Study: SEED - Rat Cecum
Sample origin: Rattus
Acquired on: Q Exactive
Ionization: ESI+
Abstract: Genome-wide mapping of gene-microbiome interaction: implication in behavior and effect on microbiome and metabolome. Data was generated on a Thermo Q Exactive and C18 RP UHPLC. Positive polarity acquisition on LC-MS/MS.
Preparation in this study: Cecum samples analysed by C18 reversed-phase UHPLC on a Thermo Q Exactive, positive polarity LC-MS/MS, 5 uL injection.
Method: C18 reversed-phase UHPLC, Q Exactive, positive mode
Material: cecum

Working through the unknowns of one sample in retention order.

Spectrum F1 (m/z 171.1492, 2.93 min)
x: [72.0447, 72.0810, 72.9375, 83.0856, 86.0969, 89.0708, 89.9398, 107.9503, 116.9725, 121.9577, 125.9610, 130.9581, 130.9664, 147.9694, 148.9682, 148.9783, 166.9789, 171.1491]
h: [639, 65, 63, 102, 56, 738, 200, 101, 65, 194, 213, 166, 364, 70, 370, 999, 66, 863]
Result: Ion C9H19N2O+, likely [M+H]+ of C9H18N2O; structure open. Much of the strong signal is not assigned to this ion.

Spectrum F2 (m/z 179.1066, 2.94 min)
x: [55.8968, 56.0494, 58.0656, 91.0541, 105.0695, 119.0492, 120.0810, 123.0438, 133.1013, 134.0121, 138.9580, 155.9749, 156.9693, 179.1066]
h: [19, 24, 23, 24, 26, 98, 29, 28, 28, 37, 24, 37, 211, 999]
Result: Precursor loses CH2O2 to 133.1013, C4H8 to 123.0438. Small ions: 133.1013 C10H13+, 123.0438 C7H7O2+, 120.0810 C8H10N+, 105.0695 C8H9+, 91.0541 C7H7+, 58.0656 C3H8N+, 56.0494 C3H6N+.

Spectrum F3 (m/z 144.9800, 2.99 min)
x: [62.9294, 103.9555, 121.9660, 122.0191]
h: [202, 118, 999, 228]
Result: Likely inorganic or metal-containing ion. Confidence 0.80.

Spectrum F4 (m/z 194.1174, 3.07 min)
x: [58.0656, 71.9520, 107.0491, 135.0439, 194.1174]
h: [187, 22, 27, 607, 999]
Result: Tentatively (4-carboxyphenyl)methyl-trimethylazanium, C[N+](C)(C)Cc1ccc(C(=O)O)cc1 (C11H16NO2, [M]+). Confidence 0.58.
Ranked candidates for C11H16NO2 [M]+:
- (4-carboxyphenyl)methyl-trimethylazanium, C[N+](C)(C)Cc1ccc(C(=O)O)cc1, p=58%
- (3-carboxyphenyl)methyl-trimethylazanium, C[N+](C)(C)Cc1cccc(C(=O)O)c1, p=6%
- other, p=36%
Peak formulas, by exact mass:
- 58.0656 = C3H8N+
- 107.0491 = C7H7O+
- 135.0439 = C8H7O2+
- 194.1174 = C11H16NO2+ precursor

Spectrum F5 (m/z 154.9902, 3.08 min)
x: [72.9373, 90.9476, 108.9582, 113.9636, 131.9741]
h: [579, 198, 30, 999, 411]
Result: Likely inorganic or metal-containing ion. Confidence 0.80.

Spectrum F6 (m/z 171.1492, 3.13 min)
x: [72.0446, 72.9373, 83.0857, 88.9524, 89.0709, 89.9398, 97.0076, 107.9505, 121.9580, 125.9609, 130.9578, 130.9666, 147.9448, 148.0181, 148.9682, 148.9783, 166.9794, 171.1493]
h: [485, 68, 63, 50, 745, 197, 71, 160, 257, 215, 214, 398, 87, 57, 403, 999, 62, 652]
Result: Ion C9H19N2O+, likely [M+H]+ of C9H18N2O; structure open. Much of the strong signal is not assigned to this ion.

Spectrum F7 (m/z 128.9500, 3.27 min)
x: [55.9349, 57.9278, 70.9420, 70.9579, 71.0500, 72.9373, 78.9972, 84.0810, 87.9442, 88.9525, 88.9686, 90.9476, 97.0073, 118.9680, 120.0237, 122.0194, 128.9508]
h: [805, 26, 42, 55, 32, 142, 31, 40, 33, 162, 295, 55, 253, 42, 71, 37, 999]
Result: Likely inorganic or metal-containing ion. Confidence 0.80.

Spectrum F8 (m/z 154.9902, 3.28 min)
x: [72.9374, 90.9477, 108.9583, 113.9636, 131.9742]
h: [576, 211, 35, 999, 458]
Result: Likely inorganic or metal-containing ion. Confidence 0.80.

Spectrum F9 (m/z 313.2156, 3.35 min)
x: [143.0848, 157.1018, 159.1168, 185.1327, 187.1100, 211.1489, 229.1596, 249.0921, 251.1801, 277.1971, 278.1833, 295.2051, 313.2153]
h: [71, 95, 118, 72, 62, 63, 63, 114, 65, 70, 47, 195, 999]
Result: Ion C21H29O2+, likely [M+H]+ of C21H28O2; structure open. Likely class: Steroids and steroid derivatives. Confidence 0.81.
Ranked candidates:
- dydrogesterone, CC(=O)C1CCC2C3C=CC4=CC(=O)CCC4(C)C3CCC12C as [M+H]+, p=34%
- CC1=CC2=CC(=O)CCCC2(C)C2CCC3(C)CC(=O)CC3C12 as [M+H]+, p=5%
- Bezisterim, C#CC1(O)CCC2C3C(O)C=C4CC(O)CCC4(C)C3CCC21C as [M+H-H2O]+, p=5%
- other, p=56%
Peak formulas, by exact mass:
- 143.0848 = C11H11+
- 157.1018 = C12H13+
- 159.1168 = C12H15+
- 185.1327 = C14H17+
- 211.1489 = C16H19+
- 251.1801 = C19H23+
- 295.2051 = C21H27O+
- 313.2153 = C21H29O2+ precursor

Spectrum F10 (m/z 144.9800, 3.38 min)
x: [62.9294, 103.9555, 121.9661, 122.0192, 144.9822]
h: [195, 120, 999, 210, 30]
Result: Likely inorganic or metal-containing ion. Confidence 0.80.

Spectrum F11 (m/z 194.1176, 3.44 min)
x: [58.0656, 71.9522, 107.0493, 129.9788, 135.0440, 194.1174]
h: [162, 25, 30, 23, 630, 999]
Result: Tentatively (4-carboxyphenyl)methyl-trimethylazanium, C[N+](C)(C)Cc1ccc(C(=O)O)cc1 (C11H16NO2, [M]+). Confidence 0.58.
Ranked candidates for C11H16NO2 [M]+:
- (4-carboxyphenyl)methyl-trimethylazanium, C[N+](C)(C)Cc1ccc(C(=O)O)cc1, p=58%
- (3-carboxyphenyl)methyl-trimethylazanium, C[N+](C)(C)Cc1cccc(C(=O)O)c1, p=6%
- other, p=36%
Peak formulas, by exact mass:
- 58.0656 = C3H8N+
- 107.0493 = C7H7O+
- 135.0440 = C8H7O2+
- 194.1174 = C11H16NO2+ precursor

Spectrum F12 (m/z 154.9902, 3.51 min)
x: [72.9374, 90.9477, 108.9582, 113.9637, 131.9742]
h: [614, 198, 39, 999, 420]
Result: Likely inorganic or metal-containing ion. Confidence 0.80.

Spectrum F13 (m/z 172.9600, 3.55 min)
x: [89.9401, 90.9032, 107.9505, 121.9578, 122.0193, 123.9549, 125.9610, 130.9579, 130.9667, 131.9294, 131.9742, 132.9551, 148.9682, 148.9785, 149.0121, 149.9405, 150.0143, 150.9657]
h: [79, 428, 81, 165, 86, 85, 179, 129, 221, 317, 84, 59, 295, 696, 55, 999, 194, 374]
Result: Likely inorganic or metal-containing ion. Confidence 0.80.

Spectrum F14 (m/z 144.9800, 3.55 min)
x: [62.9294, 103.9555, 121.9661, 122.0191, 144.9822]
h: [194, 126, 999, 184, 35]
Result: Likely inorganic or metal-containing ion. Confidence 0.80.

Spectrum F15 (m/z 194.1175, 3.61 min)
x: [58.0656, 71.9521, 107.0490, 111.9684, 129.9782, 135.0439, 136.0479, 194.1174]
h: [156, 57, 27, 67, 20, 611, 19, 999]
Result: Tentatively (4-carboxyphenyl)methyl-trimethylazanium, C[N+](C)(C)Cc1ccc(C(=O)O)cc1 (C11H16NO2, [M]+). Confidence 0.58.
Ranked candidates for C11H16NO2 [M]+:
- (4-carboxyphenyl)methyl-trimethylazanium, C[N+](C)(C)Cc1ccc(C(=O)O)cc1, p=58%
- (3-carboxyphenyl)methyl-trimethylazanium, C[N+](C)(C)Cc1cccc(C(=O)O)c1, p=6%
- other, p=36%
Peak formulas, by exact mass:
- 58.0656 = C3H8N+
- 107.0490 = C7H7O+
- 135.0439 = C8H7O2+
- 194.1174 = C11H16NO2+ precursor

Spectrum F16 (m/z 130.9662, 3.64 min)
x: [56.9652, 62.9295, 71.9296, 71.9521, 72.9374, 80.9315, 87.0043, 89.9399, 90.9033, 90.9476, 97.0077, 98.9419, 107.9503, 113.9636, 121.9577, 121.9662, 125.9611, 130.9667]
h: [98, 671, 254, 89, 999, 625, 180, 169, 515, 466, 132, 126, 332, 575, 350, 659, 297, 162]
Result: Likely inorganic or metal-containing ion. Confidence 0.80.

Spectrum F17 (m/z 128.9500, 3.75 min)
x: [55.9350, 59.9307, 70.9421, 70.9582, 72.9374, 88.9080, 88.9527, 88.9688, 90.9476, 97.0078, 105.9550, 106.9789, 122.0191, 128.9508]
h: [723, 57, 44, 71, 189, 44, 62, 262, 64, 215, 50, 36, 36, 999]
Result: Likely inorganic or metal-containing ion. Confidence 0.80.

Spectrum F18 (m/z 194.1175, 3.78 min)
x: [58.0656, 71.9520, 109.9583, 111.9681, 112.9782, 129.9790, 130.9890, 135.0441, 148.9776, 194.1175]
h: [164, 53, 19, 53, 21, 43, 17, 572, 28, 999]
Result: Ion C11H16NO2+, likely [M]+ of C11H16NO2; structure open. A better scan would help confirm this. Confidence 0.76.
Ranked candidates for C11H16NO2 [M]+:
- (4-carboxyphenyl)methyl-trimethylazanium, C[N+](C)(C)Cc1ccc(C(=O)O)cc1, p=43%
- (3-carboxyphenyl)methyl-trimethylazanium, C[N+](C)(C)Cc1cccc(C(=O)O)c1, p=3%
- other, p=54%
Peak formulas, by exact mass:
- 58.0656 = C3H8N+
- 135.0441 = C8H7O2+
- 194.1175 = C11H16NO2+ precursor

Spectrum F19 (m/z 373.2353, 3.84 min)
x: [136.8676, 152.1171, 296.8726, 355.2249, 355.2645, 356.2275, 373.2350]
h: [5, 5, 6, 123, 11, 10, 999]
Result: Ion C21H34NaO4+, likely [M+Na]+ of C21H34O4; structure open. Confidence 0.78.
Peak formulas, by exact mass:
- 355.2249 = C21H32NaO3+
- 373.2350 = C21H34NaO4+ precursor

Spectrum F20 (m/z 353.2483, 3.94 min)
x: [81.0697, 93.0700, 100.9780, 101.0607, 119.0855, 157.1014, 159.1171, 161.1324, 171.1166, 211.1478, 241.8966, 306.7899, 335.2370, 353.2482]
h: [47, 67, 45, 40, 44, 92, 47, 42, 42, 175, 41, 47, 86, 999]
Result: Ion formula C24H33O2+; adduct and structure open. A better scan would help confirm this. Confidence 0.92.
Ranked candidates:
- 3-oxochola-4,6-dien-24-oate, CC(CCC(=O)O)C1CCC2C3C=CC4=CC(=O)CCC4(C)C3CCC12C as [M+H-H2O]+, p=9%
- C=CC1C=C2CC(=O)CCC2C2CCC3(CC)C(CCC34C=CCO4)C12 as [M+H]+, p=3%
- other, p=88%
Peak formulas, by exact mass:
- 81.0697 = C6H9+
- 93.0700 = C7H9+
- 119.0855 = C9H11+
- 157.1014 = C12H13+
- 159.1171 = C12H15+
- 161.1324 = C12H17+
- 171.1166 = C13H15+
- 211.1478 = C16H19+
- 335.2370 = C24H31O+
- 353.2482 = C24H33O2+ precursor

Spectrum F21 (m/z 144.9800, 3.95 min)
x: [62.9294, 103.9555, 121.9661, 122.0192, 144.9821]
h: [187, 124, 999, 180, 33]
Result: Likely inorganic or metal-containing ion. Confidence 0.80.

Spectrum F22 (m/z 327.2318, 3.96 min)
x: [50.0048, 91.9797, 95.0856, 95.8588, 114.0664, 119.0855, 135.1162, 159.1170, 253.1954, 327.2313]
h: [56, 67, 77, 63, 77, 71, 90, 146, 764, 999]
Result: Ion formula C22H31O2+; adduct and structure open. Confidence 1.00.
Ranked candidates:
- Testosterone propionate, CCC(=O)OC1CCC2C3CCC4=CC(=O)CCC4(C)C3CCC12C as [M+H-H2O]+, p=30%
- CCOC(=O)C(CC)CCC=CC1(C)C=CC2(C=CCC=C2)C=C1 as [M+H]+, p=4%
- other, p=66%
Peak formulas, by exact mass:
- 95.0856 = C7H11+
- 119.0855 = C9H11+
- 135.1162 = C10H15+
- 159.1170 = C12H15+
- 253.1954 = C19H25+
- 327.2313 = C22H31O2+ precursor

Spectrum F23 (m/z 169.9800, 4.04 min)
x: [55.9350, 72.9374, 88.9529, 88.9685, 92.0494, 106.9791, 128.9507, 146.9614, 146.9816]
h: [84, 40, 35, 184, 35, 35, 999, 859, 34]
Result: Likely inorganic or metal-containing ion. Confidence 0.80.

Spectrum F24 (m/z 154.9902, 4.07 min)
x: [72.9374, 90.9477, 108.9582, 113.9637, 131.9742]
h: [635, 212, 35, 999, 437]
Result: Likely inorganic or metal-containing ion. Confidence 0.80.

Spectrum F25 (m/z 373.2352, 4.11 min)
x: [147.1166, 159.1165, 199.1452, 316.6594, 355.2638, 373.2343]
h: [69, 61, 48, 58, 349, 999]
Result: Tentative composition C21H34NaO4+. A better scan would help confirm this.
